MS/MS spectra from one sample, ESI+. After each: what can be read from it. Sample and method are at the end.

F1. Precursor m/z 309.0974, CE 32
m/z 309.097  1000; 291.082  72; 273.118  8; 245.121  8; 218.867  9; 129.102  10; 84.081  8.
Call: Low-mass fragments fit 129.102 C6H13N2O+, 84.081 C5H10N+. tR 184 s.

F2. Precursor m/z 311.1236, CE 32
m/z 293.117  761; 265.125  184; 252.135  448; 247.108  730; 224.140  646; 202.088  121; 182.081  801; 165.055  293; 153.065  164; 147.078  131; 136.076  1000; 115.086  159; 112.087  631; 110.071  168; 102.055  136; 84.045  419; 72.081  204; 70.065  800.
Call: Likely alpha-Glutamyl-Tyrosine, NC(CCC(=O)O)C(=O)NC(Cc1ccc(O)cc1)C(=O)O or a close isomer (C14H18N2O6, [M+H]+). Likely class: Carboxylic acids and derivatives. tR 184 s.
Peak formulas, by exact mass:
- 247.108 = C13H15N2O3+
- 182.081 = C9H12NO3+
- 165.055 = C9H9O3+
- 153.065 = C7H9N2O2+
- 136.076 = C8H10NO+
- 115.086 = C5H11N2O+
- 102.055 = C4H8NO2+
- 84.045 = C4H6NO+
- 72.081 = C4H10N+
- 70.065 = C4H8N+
Ranked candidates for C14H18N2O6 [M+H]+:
- alpha-Glutamyl-Tyrosine, NC(CCC(=O)O)C(=O)NC(Cc1ccc(O)cc1)C(=O)O (37%)
- other (63%)

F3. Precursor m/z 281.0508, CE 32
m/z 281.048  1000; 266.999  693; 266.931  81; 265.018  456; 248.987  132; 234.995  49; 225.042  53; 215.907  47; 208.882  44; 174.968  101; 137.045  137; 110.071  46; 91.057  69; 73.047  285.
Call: Likely siloxane background ion. tR 185 s.

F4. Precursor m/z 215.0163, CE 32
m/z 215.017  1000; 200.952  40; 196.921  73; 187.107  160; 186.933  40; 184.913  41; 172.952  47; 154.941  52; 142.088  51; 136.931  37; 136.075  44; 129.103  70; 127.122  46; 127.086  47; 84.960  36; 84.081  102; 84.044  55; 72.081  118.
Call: No annotation. tR 188 s.

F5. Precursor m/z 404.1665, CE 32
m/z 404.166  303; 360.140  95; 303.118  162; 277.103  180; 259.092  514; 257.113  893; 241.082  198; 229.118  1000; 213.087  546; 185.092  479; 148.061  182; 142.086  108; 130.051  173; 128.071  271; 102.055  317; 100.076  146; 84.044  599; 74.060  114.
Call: C16H26N3O9+; most likely C16H25N3O9 as [M+H]+. No structure assigned. The spectrum may be mixed. tR 188 s.
Peak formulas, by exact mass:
- 404.166 = C16H26N3O9+ (precursor)
- 360.140 = C14H22N3O8+
- 303.118 = C12H19N2O7+
- 277.103 = C10H17N2O7+
- 259.092 = C10H15N2O6+
- 257.113 = C11H17N2O5+
- 241.082 = C10H13N2O5+
- 229.118 = C10H17N2O4+
- 213.087 = C9H13N2O4+
- 185.092 = C8H13N2O3+
- 148.061 = C5H10NO4+
- 142.086 = C7H12NO2+
- 130.051 = C5H8NO3+
- 128.071 = C6H10NO2+
- 102.055 = C4H8NO2+
- 100.076 = C5H10NO+
- 84.044 = C4H6NO+
- 74.060 = C3H8NO+

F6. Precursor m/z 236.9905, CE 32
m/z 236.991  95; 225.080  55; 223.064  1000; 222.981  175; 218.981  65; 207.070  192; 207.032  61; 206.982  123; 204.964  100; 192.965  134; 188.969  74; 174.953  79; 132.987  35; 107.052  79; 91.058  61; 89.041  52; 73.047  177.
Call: Likely siloxane background ion. The spectrum may be mixed. tR 188 s.

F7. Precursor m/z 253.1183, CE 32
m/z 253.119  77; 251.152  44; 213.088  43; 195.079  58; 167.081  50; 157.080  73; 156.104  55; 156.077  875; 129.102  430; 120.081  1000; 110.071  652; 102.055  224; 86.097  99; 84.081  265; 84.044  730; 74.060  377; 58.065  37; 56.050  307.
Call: Tentative composition C12H17N2O4+. Likely class: Carboxylic acids and derivatives. The spectrum may be mixed. tR 189 s.
Peak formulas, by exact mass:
- 253.119 = C12H17N2O4+ (precursor)
- 213.088 = C9H13N2O4+
- 167.081 = C8H11N2O2+
- 129.102 = C6H13N2O+
- 120.081 = C8H10N+
- 102.055 = C4H8NO2+
- 86.097 = C5H12N+
- 84.081 = C5H10N+
- 84.044 = C4H6NO+
- 74.060 = C3H8NO+
- 56.050 = C3H6N+

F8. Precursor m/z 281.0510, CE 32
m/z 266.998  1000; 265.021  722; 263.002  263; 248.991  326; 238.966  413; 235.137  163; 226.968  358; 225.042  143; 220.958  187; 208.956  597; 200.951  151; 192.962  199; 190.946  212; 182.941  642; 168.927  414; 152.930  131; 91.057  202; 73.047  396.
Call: Likely inorganic or metal-containing ion. tR 189 s.

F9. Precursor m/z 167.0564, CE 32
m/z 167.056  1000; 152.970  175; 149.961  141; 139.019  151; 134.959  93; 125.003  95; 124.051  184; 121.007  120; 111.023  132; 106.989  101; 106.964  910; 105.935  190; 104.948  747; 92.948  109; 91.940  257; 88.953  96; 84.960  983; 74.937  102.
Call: Likely inorganic or metal-containing ion. The spectrum may be mixed. tR 190 s.

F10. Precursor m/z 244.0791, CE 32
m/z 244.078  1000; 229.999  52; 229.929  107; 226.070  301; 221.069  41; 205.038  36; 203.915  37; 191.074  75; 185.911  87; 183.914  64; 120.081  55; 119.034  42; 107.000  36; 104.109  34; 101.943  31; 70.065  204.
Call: Mass differences fit H2O to 226.070. Low-mass fragments fit 120.081 C8H10N+, 119.034 C4H7O4+, 70.065 C4H8N+. Often a marker: 120.081 (phenylalanine immonium), 70.065 (proline immonium); isomers are possible. tR 190 s.

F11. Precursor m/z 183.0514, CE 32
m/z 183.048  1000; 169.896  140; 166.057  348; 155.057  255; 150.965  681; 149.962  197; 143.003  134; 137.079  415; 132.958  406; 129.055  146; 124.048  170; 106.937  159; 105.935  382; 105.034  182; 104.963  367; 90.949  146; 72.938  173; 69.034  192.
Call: Mass differences fit CO to 155.057. Low-mass fragments fit 129.055 C6H9O3+. The spectrum may be mixed. tR 192 s.

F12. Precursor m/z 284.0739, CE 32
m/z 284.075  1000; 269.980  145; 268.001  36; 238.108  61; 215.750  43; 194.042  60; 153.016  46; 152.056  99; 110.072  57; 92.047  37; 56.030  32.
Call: Ion formula C10H15NNaO7+; adduct and structure open. This scan alone may not settle the call. tR 193 s.

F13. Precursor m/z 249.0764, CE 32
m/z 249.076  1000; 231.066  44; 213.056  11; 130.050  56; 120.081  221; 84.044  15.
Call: Mass differences fit H2O to 231.066. Low-mass fragments fit 130.050 C5H8NO3+, 84.044 C4H6NO+. tR 193 s.

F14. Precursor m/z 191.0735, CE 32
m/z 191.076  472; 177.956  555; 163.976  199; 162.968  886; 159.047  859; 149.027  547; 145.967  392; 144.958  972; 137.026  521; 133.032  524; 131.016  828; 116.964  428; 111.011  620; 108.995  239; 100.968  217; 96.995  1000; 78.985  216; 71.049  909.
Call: Mass differences fit CH4O to 159.047, C3H6 to 149.027. Low-mass fragments fit 71.049 C4H7O+. tR 193 s.

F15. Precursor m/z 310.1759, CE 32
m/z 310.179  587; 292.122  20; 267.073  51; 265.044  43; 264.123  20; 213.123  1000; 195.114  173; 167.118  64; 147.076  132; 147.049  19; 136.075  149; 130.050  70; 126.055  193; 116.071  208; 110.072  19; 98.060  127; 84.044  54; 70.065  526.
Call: Candidate ion formulas, none certain: C15H24N3O4+ (87% of fragment height). If right, neutral C15H23N3O4, [M+H]+. Under C15H24N3O4+: main product ions: 213.123 C10H17N2O3+, 195.114 C10H15N2O2+, 167.118 C9H15N2O+, 147.076 C5H11N2O3+, 136.075 C8H10NO+, 130.050 C5H8NO3+, 126.055 C6H8NO2+, 116.071 C5H10NO2+, 98.060 C5H8NO+, 84.044 C4H6NO+, 70.065 C4H8N+. tR 194 s.

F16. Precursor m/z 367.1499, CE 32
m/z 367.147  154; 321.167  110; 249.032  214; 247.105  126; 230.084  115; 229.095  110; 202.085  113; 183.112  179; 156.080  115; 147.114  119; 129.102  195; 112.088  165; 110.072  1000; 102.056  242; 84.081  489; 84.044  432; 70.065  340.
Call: Ion formula C17H23N2O7+; adduct and structure open. This scan alone may not settle the call. tR 195 s.
Peak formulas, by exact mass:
- 367.147 = C17H23N2O7+ (precursor)
- 230.084 = C16H10N2+•
- 229.095 = C10H15NO5+•
- 183.112 = C9H15N2O2+
- 156.080 = C11H10N+
- 129.102 = C6H13N2O+
- 84.081 = C5H10N+
- 84.044 = C4H6NO+
- 70.065 = C4H8N+

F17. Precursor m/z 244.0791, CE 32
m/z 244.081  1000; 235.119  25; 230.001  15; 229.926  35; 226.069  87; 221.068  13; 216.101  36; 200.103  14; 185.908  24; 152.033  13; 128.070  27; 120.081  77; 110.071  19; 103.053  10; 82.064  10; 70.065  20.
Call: Tentative composition C8H15NNaO6+. tR 195 s.
Peak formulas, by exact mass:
- 244.081 = C8H15NNaO6+ (precursor)
- 226.069 = C8H13NNaO5+
- 152.033 = C5H7NNaO3+
- 128.070 = C6H10NO2+
- 70.065 = C4H8N+

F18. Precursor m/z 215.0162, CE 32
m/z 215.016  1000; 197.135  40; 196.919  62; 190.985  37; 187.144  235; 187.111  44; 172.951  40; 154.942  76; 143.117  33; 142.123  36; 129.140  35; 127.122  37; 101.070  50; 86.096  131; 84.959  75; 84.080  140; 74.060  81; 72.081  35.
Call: No annotation. tR 196 s.

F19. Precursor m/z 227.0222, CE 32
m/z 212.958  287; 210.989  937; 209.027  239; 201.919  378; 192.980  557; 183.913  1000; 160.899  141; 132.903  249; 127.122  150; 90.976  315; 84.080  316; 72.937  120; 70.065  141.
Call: Likely inorganic or metal-containing ion. tR 197 s.

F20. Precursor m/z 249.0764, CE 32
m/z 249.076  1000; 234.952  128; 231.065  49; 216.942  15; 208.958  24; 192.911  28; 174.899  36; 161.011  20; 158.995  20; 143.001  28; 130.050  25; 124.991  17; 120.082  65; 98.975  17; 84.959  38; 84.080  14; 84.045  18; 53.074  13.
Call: Mass differences fit H2O to 231.065. Low-mass fragments fit 130.050 C5H8NO3+, 84.045 C4H6NO+. tR 198 s.

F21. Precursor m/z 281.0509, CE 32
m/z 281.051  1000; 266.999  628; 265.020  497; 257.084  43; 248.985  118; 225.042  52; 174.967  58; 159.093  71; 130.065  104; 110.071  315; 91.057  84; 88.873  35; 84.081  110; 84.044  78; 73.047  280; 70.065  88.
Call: Likely siloxane background ion. The spectrum may be mixed. tR 199 s.

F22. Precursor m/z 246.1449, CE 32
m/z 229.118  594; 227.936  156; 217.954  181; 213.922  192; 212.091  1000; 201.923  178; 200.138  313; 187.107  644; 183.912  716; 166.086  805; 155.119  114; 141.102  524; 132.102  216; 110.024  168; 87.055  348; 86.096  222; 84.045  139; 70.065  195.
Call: C10H20N3O4+; most likely C10H19N3O4 as [M+H]+. No structure assigned. Likely class: Carboxylic acids and derivatives. The spectrum may be mixed. tR 199 s.
Peak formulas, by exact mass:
- 229.118 = C10H17N2O4+
- 187.107 = C8H15N2O3+
- 166.086 = C9H12NO2+
- 155.119 = C8H15N2O+
- 141.102 = C7H13N2O+
- 132.102 = C6H14NO2+
- 110.024 = C5H4NO2+
- 87.055 = C3H7N2O+
- 86.096 = C5H12N+
- 84.045 = C4H6NO+
- 70.065 = C4H8N+

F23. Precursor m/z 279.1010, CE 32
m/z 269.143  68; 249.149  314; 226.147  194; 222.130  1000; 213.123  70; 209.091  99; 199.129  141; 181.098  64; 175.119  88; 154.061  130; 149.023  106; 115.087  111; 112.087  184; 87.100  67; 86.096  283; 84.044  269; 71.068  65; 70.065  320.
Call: Ion formula C10H19N2O5S+; adduct and structure open. This scan alone may not settle the call. tR 199 s.

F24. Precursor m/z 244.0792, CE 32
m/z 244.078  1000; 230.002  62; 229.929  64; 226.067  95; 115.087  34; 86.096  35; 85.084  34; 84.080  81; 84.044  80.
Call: Ion formula C8H15NNaO6+; adduct and structure open. This scan alone may not settle the call. tR 199 s.

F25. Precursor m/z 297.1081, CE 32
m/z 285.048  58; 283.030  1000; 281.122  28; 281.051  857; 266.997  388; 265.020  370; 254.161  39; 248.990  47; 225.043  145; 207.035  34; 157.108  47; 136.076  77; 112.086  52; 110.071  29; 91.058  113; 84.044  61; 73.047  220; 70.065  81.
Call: Likely siloxane background ion. tR 199 s.

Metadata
Acquired on: Thermo Q Exactive HF-X Orbitrap
Preparation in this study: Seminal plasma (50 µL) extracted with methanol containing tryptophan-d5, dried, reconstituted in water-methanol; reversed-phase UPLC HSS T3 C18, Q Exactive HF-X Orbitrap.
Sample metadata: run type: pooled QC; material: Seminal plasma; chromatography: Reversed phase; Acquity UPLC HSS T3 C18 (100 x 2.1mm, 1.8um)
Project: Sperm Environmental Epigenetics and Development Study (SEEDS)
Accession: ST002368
